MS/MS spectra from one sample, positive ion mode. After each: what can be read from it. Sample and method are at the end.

{"id": "S1", "pepmass": 343.2090, "peaks": [[114.0931,9],[123.0430,12],[163.0777,9],[167.0742,8],[181.9023,7],[183.0610,10,"C7H12NaO4+"],[183.1008,100],[183.1534,11],[184.0735,6],[184.1006,19],[184.8336,7],[185.1017,9],[202.1029,8],[223.0069,8],[228.0853,11],[233.0809,4],[281.1142,9],[297.1672,7,"C14H26NaO5+ (loss of C2H6O)"],[299.0928,7],[307.0597,7],[323.1895,6],[326.0528,7],[327.1144,7],[327.2081,6],[341.1284,6],[341.1983,7]]}
Annotation: Composition C16H32NaO6+; not identified further. This scan alone may not settle the call. Confidence 0.95. Elutes at 1.4 min.

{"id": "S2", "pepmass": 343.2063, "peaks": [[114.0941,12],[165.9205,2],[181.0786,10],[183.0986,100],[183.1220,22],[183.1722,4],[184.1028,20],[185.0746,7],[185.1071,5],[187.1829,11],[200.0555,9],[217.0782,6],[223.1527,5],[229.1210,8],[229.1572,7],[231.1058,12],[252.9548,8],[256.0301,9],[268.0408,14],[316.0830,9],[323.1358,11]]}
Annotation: Composition C16H32NaO6+; not identified further. This scan alone may not settle the call. Some main peaks are unassigned, so the spectrum may be mixed. Elutes at 1.4 min.

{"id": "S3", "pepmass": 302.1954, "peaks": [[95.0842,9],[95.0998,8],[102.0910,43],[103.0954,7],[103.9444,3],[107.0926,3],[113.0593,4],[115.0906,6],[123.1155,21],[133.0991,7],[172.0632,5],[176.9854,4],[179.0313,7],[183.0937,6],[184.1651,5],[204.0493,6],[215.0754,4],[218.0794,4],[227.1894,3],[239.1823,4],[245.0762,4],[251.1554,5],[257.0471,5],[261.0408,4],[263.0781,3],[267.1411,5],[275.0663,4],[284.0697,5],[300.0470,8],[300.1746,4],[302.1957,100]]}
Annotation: Tentative composition C15H28NO5+. Elutes at 1.4 min.

{"id": "S4", "pepmass": 227.1743, "peaks": [[81.0742,6],[94.1024,4],[95.0883,4],[107.0866,3],[113.8996,4],[114.0527,5],[114.0919,100,"C6H12NO+"],[114.9818,2],[115.0758,6,"C6H11O2+"],[115.0967,6],[117.9390,5],[118.0852,10,"C5H12NO2+"],[121.0125,3],[138.0896,4],[149.0609,10],[151.0329,3],[183.1104,15],[191.1407,5],[193.0839,5],[208.1408,4],[209.0813,5],[209.1188,5],[209.2052,4],[211.0869,6],[211.0980,5],[227.1738,5,"precursor"]]}
Annotation: Composition C12H23N2O2+; not identified further. This scan alone may not settle the call. Confidence 0.97. Elutes at 1.4 min.

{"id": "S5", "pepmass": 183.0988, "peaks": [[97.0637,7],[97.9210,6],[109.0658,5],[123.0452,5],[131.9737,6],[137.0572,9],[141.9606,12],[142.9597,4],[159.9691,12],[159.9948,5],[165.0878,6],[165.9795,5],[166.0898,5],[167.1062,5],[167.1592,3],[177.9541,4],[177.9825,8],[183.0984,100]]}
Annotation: Tentative composition C8H16NaO3+. This scan alone may not settle the call. Elutes at 1.6 min.

{"id": "S6", "pepmass": 143.1065, "peaks": [[88.9662,21],[97.1030,35,"C7H13+ (loss of CH2O2)"],[107.0836,19],[115.1101,24,"C7H15O+ (loss of CO)"],[125.0593,27],[125.0961,50,"C8H13O+ (loss of H2O)"],[126.0992,29],[143.1073,100,"precursor"]]}
Annotation: Ion C8H15O2+, likely [M+H]+ of C8H14O2; structure open. Confidence 0.90. Elutes at 1.6 min.
Ranked candidates for C8H14O2 [M+H]+: CCCC1CCCC(=O)O1 0.26; gamma-Octanolactone, CCCCC1CCC(=O)O1 0.10; hex-2-enyl acetate, CCCC=CCOC(C)=O 0.06; Octane-2,3-dione, CCCCCC(=O)C(C)=O 0.06; not listed 0.52

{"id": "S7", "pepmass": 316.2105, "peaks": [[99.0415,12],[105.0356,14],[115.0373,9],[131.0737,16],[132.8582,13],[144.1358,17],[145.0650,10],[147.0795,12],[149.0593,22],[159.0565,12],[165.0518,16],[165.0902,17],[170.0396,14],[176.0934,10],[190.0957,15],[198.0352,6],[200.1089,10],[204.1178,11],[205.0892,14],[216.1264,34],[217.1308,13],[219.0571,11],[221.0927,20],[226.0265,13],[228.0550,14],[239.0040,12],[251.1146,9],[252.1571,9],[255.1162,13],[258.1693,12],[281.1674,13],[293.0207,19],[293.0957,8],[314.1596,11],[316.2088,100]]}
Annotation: Tentative composition C16H30NO5+. This scan alone may not settle the call. Some main peaks are unassigned, so the spectrum may be mixed. Elutes at 1.9 min.

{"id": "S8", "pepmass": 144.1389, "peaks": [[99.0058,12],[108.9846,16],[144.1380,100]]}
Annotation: Tentative composition C8H18NO+. This scan alone may not settle the call. Elutes at 1.9 min.

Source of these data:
Source: Homo sapiens
Instrument: maXis
Method: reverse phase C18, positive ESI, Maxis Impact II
Time: Week 9
Clinical group: healthy
Material: skin swab, armpit
Dataset: Lululemon clothes study
Accession: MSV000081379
